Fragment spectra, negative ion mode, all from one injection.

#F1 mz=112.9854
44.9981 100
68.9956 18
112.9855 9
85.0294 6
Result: Ion formula C2F3O2-; adduct and structure open. Much of the strong signal is not assigned to this ion. Elutes at 6.1 min. CE 30.

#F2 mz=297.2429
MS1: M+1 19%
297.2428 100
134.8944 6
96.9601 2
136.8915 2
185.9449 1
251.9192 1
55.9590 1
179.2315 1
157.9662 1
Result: Ion formula C18H33O3-; adduct and structure open. May be an in-source fragment. Elutes at 6.0 min. CE 30.

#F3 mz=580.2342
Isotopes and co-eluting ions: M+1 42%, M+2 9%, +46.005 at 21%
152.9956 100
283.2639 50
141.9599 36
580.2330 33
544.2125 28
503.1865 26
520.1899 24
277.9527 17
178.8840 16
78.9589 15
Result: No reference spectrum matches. Ranked ion formulas (unconfirmed): C25H43NO10PS- 0.09. Precursor loses 2 H2O to 544.2125. Elutes at 6.1 min. CE 30.

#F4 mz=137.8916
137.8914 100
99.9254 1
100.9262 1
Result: Reads as inorganic or metal-containing ion. This scan alone may not settle the call. Confidence 0.78. Elutes at 6.0 min. CE 30.

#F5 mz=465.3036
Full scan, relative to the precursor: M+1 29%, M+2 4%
269.2480 100 C17H33O2-
96.9599 43 HO4S-
465.3030 32 precursor
116.9283 25
196.0373 12
100.9333 10
404.1882 6
Result: [M-H]- of C27H46O4S; probably cholesterol sulfate, CC(C)CCCC(C)C1CCC2C3CC=C4CC(OS(=O)(=O)O)CCC4(C)C3CCC12C or a near isomer. Class: Steroids and steroid derivatives. Confidence 0.72. Elutes at 6.0 min. CE 30.
Possible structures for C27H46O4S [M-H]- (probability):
  cholesterol sulfate, CC(C)CCCC(C)C1CCC2C3CC=C4CC(OS(=O)(=O)O)CCC4(C)C3CCC12C 0.34
  CC(CCC(C)(C)C)C1CCC2C3CC=C4CC(OS(=O)(=O)O)CCC4(C)C3CCC12C 0.04
  none of these 0.62

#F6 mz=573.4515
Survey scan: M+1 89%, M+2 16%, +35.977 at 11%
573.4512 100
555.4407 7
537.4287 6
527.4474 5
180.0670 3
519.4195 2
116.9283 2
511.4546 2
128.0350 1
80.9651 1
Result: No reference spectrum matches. No confident formula. Precursor loses H2O to 555.4407, 3 H2O to 519.4195. Elutes at 6.0 min. CE 30.

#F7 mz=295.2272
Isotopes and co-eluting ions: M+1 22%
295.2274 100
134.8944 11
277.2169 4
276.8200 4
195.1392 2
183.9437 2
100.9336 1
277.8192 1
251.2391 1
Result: Ion formula C18H31O3-; adduct and structure open. Elutes at 6.0 min. CE 30.

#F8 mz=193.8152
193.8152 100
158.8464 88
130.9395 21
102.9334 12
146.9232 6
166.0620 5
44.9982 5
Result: Reads as inorganic or metal-containing ion. Confidence 0.80. Elutes at 6.0 min. CE 30.

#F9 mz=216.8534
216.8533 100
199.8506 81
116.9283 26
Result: Reads as inorganic or metal-containing ion. Confidence 0.80. Elutes at 6.1 min. CE 30.

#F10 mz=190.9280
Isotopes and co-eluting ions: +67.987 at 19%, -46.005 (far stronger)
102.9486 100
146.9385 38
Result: Reads as inorganic or metal-containing ion. Confidence 0.80. Elutes at 6.1 min. CE 30.

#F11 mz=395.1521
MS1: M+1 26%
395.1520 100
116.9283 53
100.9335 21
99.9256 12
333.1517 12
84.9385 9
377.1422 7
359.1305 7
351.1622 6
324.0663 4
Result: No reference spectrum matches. No confident formula. Precursor loses H2O to 377.1422, 2 H2O to 359.1305, CO2 to 351.1622. Elutes at 6.0 min. CE 30.

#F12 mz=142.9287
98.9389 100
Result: Reads as inorganic or metal-containing ion. Confidence 0.80. Elutes at 6.0 min. CE 30.

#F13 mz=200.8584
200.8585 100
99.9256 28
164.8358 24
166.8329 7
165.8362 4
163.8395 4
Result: Reads as inorganic or metal-containing ion. Confidence 0.80. Elutes at 6.0 min. CE 30.

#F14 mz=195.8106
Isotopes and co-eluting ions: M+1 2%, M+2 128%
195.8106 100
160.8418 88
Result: Reads as inorganic or metal-containing ion. This scan alone may not settle the call. Confidence 0.75. Elutes at 6.1 min. CE 30.

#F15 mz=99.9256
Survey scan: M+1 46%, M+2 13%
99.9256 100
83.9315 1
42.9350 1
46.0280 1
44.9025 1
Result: Reads as inorganic or metal-containing ion. Confidence 0.65. Elutes at 6.0 min. CE 30.

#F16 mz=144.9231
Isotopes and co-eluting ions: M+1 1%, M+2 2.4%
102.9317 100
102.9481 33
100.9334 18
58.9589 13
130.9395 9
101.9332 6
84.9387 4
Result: Reads as inorganic or metal-containing ion. Confidence 0.80. Elutes at 6.0 min. CE 30.

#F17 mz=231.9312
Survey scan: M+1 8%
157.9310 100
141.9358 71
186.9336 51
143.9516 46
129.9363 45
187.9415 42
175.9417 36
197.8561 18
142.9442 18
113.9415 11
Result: Reads as inorganic or metal-containing ion. Confidence 0.80. Elutes at 6.1 min. CE 30.

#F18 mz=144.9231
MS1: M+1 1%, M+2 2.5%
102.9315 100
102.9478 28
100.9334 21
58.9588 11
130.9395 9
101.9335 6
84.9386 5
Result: Reads as inorganic or metal-containing ion. Confidence 0.80. Elutes at 6.0 min. CE 30.

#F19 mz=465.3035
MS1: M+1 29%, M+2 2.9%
269.2480 100 C17H33O2-
96.9599 94 HO4S-
465.3034 92 precursor
116.9283 25
196.0377 11
100.9334 10
404.1895 6
Result: [M-H]- of C27H46O4S; probably cholesterol sulfate, CC(C)CCCC(C)C1CCC2C3CC=C4CC(OS(=O)(=O)O)CCC4(C)C3CCC12C or a near isomer. Class: Steroids and steroid derivatives. Confidence 0.72. Elutes at 6.0 min. CE 30.
Possible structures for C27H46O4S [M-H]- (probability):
  cholesterol sulfate, CC(C)CCCC(C)C1CCC2C3CC=C4CC(OS(=O)(=O)O)CCC4(C)C3CCC12C 0.34
  CC(CCC(C)(C)C)C1CCC2C3CC=C4CC(OS(=O)(=O)O)CCC4(C)C3CCC12C 0.04
  none of these 0.62

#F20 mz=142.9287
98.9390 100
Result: Reads as inorganic or metal-containing ion. Confidence 0.80. Elutes at 6.1 min. CE 30.

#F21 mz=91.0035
44.9981 100 CHO2- loss of CH2O2
Result: Ion formula C2H3O4-; adduct and structure open. This scan alone may not settle the call. Confidence 0.90. Elutes at 6.1 min. CE 30.

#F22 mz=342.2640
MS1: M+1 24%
74.0247 100 C2H4NO2-
116.0351 85 C4H6NO3-
342.2636 23 precursor
284.2668 10
306.7498 6
134.8941 6
72.0456 4 C3H6NO-
Result: Likely formula C19H37NO4 ([M-H]-, ion C19H36NO4-). Class: Carboxylic acids and derivatives. Confidence 0.99. Elutes at 6.1 min. CE 30.

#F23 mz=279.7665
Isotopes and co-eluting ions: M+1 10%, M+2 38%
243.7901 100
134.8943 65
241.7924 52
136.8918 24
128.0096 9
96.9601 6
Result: Reads as inorganic or metal-containing ion. Confidence 0.80. Elutes at 5.9 min. CE 30.

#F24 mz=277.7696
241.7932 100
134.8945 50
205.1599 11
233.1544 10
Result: Reads as inorganic or metal-containing ion. Confidence 0.80. Elutes at 6.0 min. CE 30.

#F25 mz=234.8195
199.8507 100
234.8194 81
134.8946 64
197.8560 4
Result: Reads as inorganic or metal-containing ion. Confidence 0.80. Elutes at 6.0 min. CE 30.

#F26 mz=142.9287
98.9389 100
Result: Reads as inorganic or metal-containing ion. Confidence 0.80. Elutes at 6.0 min. CE 30.

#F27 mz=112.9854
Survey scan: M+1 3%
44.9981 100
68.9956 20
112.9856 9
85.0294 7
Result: Ion formula C2F3O2-; adduct and structure open. Much of the strong signal is not assigned to this ion. Elutes at 6.0 min. CE 30.

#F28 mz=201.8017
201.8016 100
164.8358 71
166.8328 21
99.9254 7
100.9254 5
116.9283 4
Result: Reads as inorganic or metal-containing ion. Confidence 0.80. Elutes at 6.1 min. CE 30.

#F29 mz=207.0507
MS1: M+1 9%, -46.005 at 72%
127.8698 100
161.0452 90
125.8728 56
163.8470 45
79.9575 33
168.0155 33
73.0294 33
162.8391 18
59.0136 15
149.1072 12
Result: Ion formula C7H11O7-; adduct and structure open. Much of the strong signal is not assigned to this ion. Elutes at 5.9 min. CE 30.

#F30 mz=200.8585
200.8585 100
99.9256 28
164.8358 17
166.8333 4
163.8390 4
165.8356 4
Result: Reads as inorganic or metal-containing ion. Confidence 0.80. Elutes at 6.1 min. CE 30.

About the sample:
Source: Mus musculus
Mass spectrometer: Thermo Orbitrap Exploris 120
Extract: 80% methanol-water
Material: ileal contents
Time: 8 weeks
Treatment: sodium fluoride (gavage)
Strain: C57BL/6J
Dose: 24 mg/kg
Title: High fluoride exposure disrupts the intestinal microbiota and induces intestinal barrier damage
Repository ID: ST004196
